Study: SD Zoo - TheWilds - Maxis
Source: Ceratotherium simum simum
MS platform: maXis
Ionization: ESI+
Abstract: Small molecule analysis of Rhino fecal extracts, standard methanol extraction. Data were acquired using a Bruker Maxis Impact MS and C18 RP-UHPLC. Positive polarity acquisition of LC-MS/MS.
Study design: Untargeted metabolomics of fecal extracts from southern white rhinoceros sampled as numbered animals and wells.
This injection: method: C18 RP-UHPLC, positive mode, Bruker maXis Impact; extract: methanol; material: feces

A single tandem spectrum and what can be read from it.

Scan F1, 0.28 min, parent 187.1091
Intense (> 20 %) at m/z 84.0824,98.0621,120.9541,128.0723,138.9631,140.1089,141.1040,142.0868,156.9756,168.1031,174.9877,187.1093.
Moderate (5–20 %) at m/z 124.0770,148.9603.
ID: Ion formula probably C8H15N2O3+. A better scan would help confirm this. Some main peaks are unassigned, so the spectrum may be mixed.
